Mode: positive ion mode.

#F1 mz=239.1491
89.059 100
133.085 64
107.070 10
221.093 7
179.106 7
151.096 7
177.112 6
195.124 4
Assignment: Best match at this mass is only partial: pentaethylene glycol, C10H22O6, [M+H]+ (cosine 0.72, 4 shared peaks). Tentative formulas, best first: C10H23O6+ 0.83. If right, neutral C10H22O6, [M+H]+. Under C10H23O6+: fragment formulas: 177.112 C8H17O4+, 151.096 C6H15O4+, 133.085 C6H13O3+, 107.070 C4H11O3+, 89.059 C4H9O2+. RT 1.3 min.

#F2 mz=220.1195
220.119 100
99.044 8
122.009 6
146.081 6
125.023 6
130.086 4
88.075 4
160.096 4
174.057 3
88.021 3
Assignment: Best ion formula, uncertain: C10H14N5O+. This spectrum alone may not be enough to confirm it. RT 0.9 min.

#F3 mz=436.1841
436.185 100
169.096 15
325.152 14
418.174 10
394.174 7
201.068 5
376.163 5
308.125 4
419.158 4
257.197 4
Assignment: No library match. Formula: undetermined. By mass alone: 169.096 C8H13N2O2+. RT 1.2 min.

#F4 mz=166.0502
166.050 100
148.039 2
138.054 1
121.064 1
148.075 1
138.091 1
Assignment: Best ion formula, uncertain: C8H8NO3+. RT 1.0 min.
Peaks: 138.054: C7H8NO2+ (CO lost); 148.039: C8H6NO2+ (H2O lost); 166.050: precursor
Candidates for C8H7NO3 [M+H]+, with the chance of each: 0.06 Formylanthranilic acid, O=CNc1ccccc1C(=O)O; 0.04 2-Hydroxy-4H-benzo[1,4]oxazin-3-one, O=C1Nc2ccccc2OC1O; 0.90 not listed

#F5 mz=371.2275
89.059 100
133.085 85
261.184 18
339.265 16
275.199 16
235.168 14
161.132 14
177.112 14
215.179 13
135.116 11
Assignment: Best ion formula, uncertain: C16H35O9+. RT 0.5 min.
Peaks: 89.059: C4H9O2+; 133.085: C6H13O3+; 135.116: C10H15+; 161.132: C12H17+; 177.112: C8H17O4+; 235.168: C15H23O2+

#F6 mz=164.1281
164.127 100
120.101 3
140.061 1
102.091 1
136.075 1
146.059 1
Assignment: Likely tris(2-hydroxyethyl)-methylazanium, C[N+](CCO)(CCO)CCO (C7H18NO3, [M]+). Class: Organonitrogen compounds. RT 0.6 min.
Peaks: 102.091: C5H12NO+ (C2H6O2 lost); 120.101: C5H14NO2+ (C2H4O lost); 164.127: precursor
Candidates for C7H18NO3 [M]+, with the chance of each: 0.77 tris(2-hydroxyethyl)-methylazanium, C[N+](CCO)(CCO)CCO; 0.23 not listed

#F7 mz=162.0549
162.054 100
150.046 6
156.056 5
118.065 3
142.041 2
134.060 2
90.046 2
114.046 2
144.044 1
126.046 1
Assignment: Ion formula C9H8NO2+; adduct and structure open. RT 0.5 min.

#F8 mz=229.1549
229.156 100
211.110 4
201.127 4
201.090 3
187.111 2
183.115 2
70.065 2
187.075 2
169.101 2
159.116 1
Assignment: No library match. Formula: undetermined. By mass alone: 159.116 C12H15+, 70.065 C4H8N+. Often a marker: 70.065 (proline immonium); isomers are possible. RT 0.7 min.

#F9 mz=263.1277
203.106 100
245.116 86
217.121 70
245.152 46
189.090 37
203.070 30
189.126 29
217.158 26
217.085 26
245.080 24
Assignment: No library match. Tentative formulas, best first: C15H19O4+ 0.91. Under C15H19O4+: fragment formulas: 245.116 C15H17O3+, 217.121 C14H17O2+, 217.085 C13H13O3+, 203.106 C13H15O2+, 203.070 C12H11O3+, 189.126 C13H17O+, 189.090 C12H13O2+. Neutral losses: H2O to 245.116, CH2O2 to 217.121, C2H4O2 to 203.106, C2H2O3 to 189.126. RT 0.4 min.

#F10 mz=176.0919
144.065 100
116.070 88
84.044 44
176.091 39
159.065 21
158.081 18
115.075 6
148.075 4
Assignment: Tentatively dimethyl 2-aminopentanedioate, COC(=O)CCC(N)C(=O)OC (C7H13NO4, [M+H]+). Class: Carboxylic acids and derivatives. RT 1.0 min.
Peaks: 84.044: C4H6NO+ (C3H8O3 lost); 115.075: C6H11O2+ (CH3NO2 lost); 116.070: C5H10NO2+ (C2H4O2 lost); 144.065: C6H10NO3+ (CH4O lost); 158.081: C7H12NO3+ (H2O lost); 159.065: C7H11O4+ (NH3 lost); 176.091: precursor
Candidates for C7H13NO4 [M+H]+, with the chance of each: 0.69 dimethyl 2-aminopentanedioate, COC(=O)CCC(N)C(=O)OC; 0.31 not listed

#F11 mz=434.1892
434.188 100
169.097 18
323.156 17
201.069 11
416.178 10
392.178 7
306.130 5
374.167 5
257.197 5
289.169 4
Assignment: Ion C17H32N5O4S2+, likely [M+H]+ of C17H31N5O4S2; structure open. This scan alone may not settle the call. RT 1.2 min.
Peaks: 169.097: C8H13N2O2+; 257.197: C12H25N4O2+; 306.130: C12H24N3O2S2+; 323.156: C12H27N4O2S2+; 416.178: C17H30N5O3S2+ (H2O lost); 434.188: precursor

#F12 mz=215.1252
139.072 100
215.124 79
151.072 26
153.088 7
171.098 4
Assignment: [M+H]+ of C7H14N6O2; a weak lead is 2-N,4-N-bis(methoxymethyl)-1,3,5-triazine-2,4,6-triamine, COCNc1nc(N)nc(NCOC)n1 or something close to it. RT 1.3 min.
Candidates for C7H14N6O2 [M+H]+, with the chance of each: 0.30 2-N,2-N-bis(methoxymethyl)-1,3,5-triazine-2,4,6-triamine, COCN(COC)c1nc(N)nc(N)n1; 0.30 2-N,4-N-bis(methoxymethyl)-1,3,5-triazine-2,4,6-triamine, COCNc1nc(N)nc(NCOC)n1; 0.40 not listed

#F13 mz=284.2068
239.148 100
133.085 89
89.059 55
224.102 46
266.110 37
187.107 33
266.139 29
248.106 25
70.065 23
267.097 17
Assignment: Ion formula C12H30NO6+; adduct and structure open. Class: Organooxygen compounds. This scan alone may not settle the call. RT 1.4 min.
Peaks: 89.059: C4H9O2+; 133.085: C6H13O3+; 239.148: C10H23O6+ (C2H7N lost)

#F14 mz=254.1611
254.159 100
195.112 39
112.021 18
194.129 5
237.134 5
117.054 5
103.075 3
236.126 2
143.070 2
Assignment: Ion C11H20N5O2+, likely [M+H]+ of C11H19N5O2; structure open. RT 1.2 min.
Peaks: 103.075: C5H11O2+; 194.129: C10H16N3O+ (CH4N2O lost); 195.112: C10H15N2O2+ (CH5N3 lost); 237.134: C11H17N4O2+ (NH3 lost); 254.159: precursor
Candidates for C11H19N5O2 [M+H]+, with the chance of each: 0.34 Verpacamide A, NC(N)=NCCCC1NC(=O)C2CCCN2C1=O; 0.66 not listed

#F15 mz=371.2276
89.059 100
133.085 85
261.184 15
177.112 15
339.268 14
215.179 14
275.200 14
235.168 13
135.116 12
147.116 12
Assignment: Best ion formula, uncertain: C16H35O9+. RT 0.1 min.
Peaks: 89.059: C4H9O2+; 133.085: C6H13O3+; 135.116: C10H15+; 147.116: C11H15+; 177.112: C8H17O4+; 235.168: C15H23O2+

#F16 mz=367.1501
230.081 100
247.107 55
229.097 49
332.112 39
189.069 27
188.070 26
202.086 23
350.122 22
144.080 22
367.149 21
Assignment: [M+H]+ of C17H22N2O7; probably 1-beta-D-Glucopyranosyl-L-tryptophan, NC(Cc1cn(C2OC(CO)C(O)C(O)C2O)c2ccccc12)C(=O)O or a near isomer. RT 1.3 min.
Peaks: 144.080: C10H10N+; 188.070: C11H10NO2+; 189.069: C15H9+; 202.086: C12H12NO2+; 229.097: C13H13N2O2+; 230.081: C13H12NO3+; 247.107: C13H15N2O3+; 332.112: C17H18NO6+ (H2O + NH3 lost); 350.122: C17H20NO7+ (NH3 lost); 367.149: precursor
Candidates for C17H22N2O7 [M+H]+, with the chance of each: 0.30 Tryptophan 2-C-mannoside, NC(Cc1c(C2OC(CO)C(O)C(O)C2O)[nH]c2ccccc12)C(=O)O; 0.12 O=C(O)C1Cc2c([nH]c3ccccc23)C(C(O)C(O)C(O)C(O)CO)N1; 0.10 1-beta-D-Glucopyranosyl-L-tryptophan, NC(Cc1cn(C2OC(CO)C(O)C(O)C2O)c2ccccc12)C(=O)O; 0.48 not listed

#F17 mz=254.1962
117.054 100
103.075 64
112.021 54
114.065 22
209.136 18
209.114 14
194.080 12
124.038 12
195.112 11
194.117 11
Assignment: Ion C11H28NO5+, likely [M+NH4]+ of C11H24O5; structure open. Class: Organooxygen compounds. This scan alone may not settle the call. RT 0.8 min.
Peaks: 103.075: C5H11O2+; 117.054: C5H9O3+

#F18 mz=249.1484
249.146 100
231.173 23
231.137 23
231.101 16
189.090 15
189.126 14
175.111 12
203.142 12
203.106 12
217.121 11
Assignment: Ion C15H21O3+, likely [M+H]+ of C15H20O3; structure open. RT 0.4 min.
Peaks: 175.111: C12H15O+ (C3H6O2 lost); 189.090: C12H13O2+ (C3H8O lost); 189.126: C13H17O+ (C2H4O2 lost); 203.106: C13H15O2+ (C2H6O lost); 203.142: C14H19O+ (CH2O2 lost); 217.121: C14H17O2+ (CH4O lost); 231.137: C15H19O2+ (H2O lost); 249.146: precursor

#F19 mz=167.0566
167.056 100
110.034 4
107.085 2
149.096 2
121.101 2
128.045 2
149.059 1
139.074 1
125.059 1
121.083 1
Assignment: Ion C6H7N4O2+, likely [M+H]+ of C6H6N4O2; structure open. RT 1.3 min.

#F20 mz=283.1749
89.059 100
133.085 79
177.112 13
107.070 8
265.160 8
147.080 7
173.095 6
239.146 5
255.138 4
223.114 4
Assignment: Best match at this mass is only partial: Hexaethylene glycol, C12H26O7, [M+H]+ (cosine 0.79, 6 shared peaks). Tentative formulas, best first: C12H27O7+ 0.72. If right, neutral C12H26O7, [M+H]+. Under C12H27O7+: main product ions: 177.112 C8H17O4+, 147.080 C10H11O+, 133.085 C6H13O3+, 107.070 C4H11O3+, 89.059 C4H9O2+. RT 0.2 min.

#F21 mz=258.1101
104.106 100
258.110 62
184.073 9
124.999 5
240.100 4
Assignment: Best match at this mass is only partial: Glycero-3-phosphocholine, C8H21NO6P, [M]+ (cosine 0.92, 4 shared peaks). Tentative formulas, best first: C8H21NO6P+ 0.89; C13H17NNaO3+ 0.08. Under C8H21NO6P+: peaks explained: 184.073 C5H15NO4P+, 124.999 C2H6O4P+, 104.106 C5H14NO+. RT 0.6 min.

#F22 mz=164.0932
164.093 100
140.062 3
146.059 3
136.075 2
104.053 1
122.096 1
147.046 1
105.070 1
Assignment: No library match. Formula: undetermined. By mass alone: 136.075 C8H10NO+, 122.096 C8H12N+, 105.070 C8H9+. Often a marker: 136.075 (tyrosine immonium); isomers are possible. RT 1.3 min.

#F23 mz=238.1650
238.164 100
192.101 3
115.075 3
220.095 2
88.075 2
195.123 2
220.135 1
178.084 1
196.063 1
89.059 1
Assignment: Best ion formula, uncertain: C10H24NO5+. This spectrum alone may not be enough to confirm it. RT 1.3 min.

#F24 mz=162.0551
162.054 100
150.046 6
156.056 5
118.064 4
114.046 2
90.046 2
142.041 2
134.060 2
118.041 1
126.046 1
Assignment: Ion formula C9H8NO2+; adduct and structure open. RT 0.1 min.

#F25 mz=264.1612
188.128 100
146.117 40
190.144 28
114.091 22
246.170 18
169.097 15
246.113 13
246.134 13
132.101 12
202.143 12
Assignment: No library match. Formula: undetermined. By mass alone: 146.117 C7H16NO2+, 114.091 C6H12NO+. RT 0.6 min.

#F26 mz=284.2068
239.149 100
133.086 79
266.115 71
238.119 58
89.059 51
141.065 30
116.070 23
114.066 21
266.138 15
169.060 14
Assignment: Ion formula C12H30NO6+; adduct and structure open. Class: Organooxygen compounds. This scan alone may not settle the call. RT 0.9 min.
Peaks: 89.059: C4H9O2+; 133.086: C6H13O3+; 239.149: C10H23O6+ (C2H7N lost)

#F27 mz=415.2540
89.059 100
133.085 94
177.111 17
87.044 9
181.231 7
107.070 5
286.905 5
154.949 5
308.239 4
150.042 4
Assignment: Tentatively Nonaethylene glycol, OCCOCCOCCOCCOCCOCCOCCOCCOCCO (C18H38O10, [M+H]+). Class: Organooxygen compounds. RT 0.4 min.
Peaks: 87.044: C4H7O2+; 89.059: C4H9O2+; 107.070: C4H11O3+; 133.085: C6H13O3+; 177.111: C8H17O4+
Candidates for C18H38O10 [M+H]+, with the chance of each: 0.58 Nonaethylene glycol, OCCOCCOCCOCCOCCOCCOCCOCCOCCO; 0.42 not listed

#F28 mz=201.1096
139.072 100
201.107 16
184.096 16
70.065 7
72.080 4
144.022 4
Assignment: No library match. Formula: undetermined. By mass alone: 70.065 C4H8N+. RT 0.9 min.

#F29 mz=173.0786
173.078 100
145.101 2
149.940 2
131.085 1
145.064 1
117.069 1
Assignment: Ion formula C6H14NaO4+; adduct and structure open. This ion alone may not settle the call. RT 1.0 min.

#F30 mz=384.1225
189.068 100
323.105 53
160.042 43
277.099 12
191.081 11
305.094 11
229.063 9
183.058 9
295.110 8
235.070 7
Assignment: [M+H]+ of C16H21N3O6S; a weak lead is amoxicilloic acid, CC1(C)SC(C(NC(=O)C(N)c2ccc(O)cc2)C(=O)O)NC1C(=O)O or something close to it. Class: Carboxylic acids and derivatives. RT 1.4 min.
Peaks: 160.042: C6H10NO2S+; 183.058: C8H11N2OS+; 191.081: C10H11N2O2+; 229.063: C9H13N2O3S+; 235.070: C11H11N2O4+; 277.099: C14H17N2O2S+; 295.110: C14H19N2O3S+ (C2H3NO3 lost); 305.094: C15H17N2O3S+ (CH5NO3 lost); 323.105: C15H19N2O4S+ (CH3NO2 lost)
Candidates for C16H21N3O6S [M+H]+, with the chance of each: 0.52 amoxicilloic acid, CC1(C)SC(C(NC(=O)C(N)c2ccc(O)cc2)C(=O)O)NC1C(=O)O; 0.05 CC(C)(S)C(N=CC(NC(=O)C(N)c1ccc(O)cc1)C(=O)O)C(=O)O; 0.43 not listed

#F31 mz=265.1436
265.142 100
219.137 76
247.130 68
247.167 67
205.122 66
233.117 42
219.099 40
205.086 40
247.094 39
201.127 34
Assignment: Ion C15H21O4+, likely [M+H]+ of C15H20O4; structure open. RT 0.3 min.
Peaks: 201.127: C14H17O+ (CH2O2 + H2O lost); 205.086: C12H13O3+ (C3H8O lost); 205.122: C13H17O2+ (C2H4O2 lost); 219.137: C14H19O2+ (CH2O2 lost); 233.117: C14H17O3+ (CH4O lost); 265.142: precursor

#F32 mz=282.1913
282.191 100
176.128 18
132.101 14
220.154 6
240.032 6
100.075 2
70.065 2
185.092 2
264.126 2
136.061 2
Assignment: Ion C12H28NO6+, likely [M+H]+ of C12H27NO6; structure open. RT 1.0 min.
Peaks: 70.065: C4H8N+; 100.075: C5H10NO+; 132.101: C6H14NO2+; 176.128: C8H18NO3+; 220.154: C10H22NO4+ (C2H6O2 lost); 282.191: precursor

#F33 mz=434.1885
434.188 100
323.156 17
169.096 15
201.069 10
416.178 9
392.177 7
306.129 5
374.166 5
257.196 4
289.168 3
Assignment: Ion C17H32N5O4S2+, likely [M+H]+ of C17H31N5O4S2; structure open. Class: Carboxylic acids and derivatives. RT 0.7 min.
Peaks: 169.096: C8H13N2O2+; 257.196: C12H25N4O2+; 289.168: C12H25N4O2S+; 306.129: C12H24N3O2S2+; 323.156: C12H27N4O2S2+; 374.166: C15H28N5O2S2+ (C2H4O2 lost); 392.177: C15H30N5O3S2+ (C2H2O lost); 416.178: C17H30N5O3S2+ (H2O lost); 434.188: precursor

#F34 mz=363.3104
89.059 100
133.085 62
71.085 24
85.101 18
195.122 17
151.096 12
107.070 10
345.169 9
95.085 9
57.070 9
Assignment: [M+H]+ of C20H42O5; probably 3,6,9,12-Tetraoxatetracosan-1-ol, CCCCCCCCCCCCOCCOCCOCCOCCO or a near isomer. Class: Organooxygen compounds. RT 0.5 min.
Peaks: 57.070: C4H9+; 71.085: C5H11+; 85.101: C6H13+; 95.085: C7H11+; 107.070: C4H11O3+; 151.096: C6H15O4+; 195.122: C8H19O5+
Candidates for C20H42O5 [M+H]+, with the chance of each: 0.31 3,6,9,12-Tetraoxatetracosan-1-ol, CCCCCCCCCCCCOCCOCCOCCOCCO; 0.04 2-[2-[2-[2-(3-methylundecoxy)ethoxy]ethoxy]ethoxy]ethanol, CCCCCCCCC(C)CCOCCOCCOCCOCCO; 0.65 not listed

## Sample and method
Source given for the study: environmental samples
MS platform: LTQ Orbitrap Elite
Material: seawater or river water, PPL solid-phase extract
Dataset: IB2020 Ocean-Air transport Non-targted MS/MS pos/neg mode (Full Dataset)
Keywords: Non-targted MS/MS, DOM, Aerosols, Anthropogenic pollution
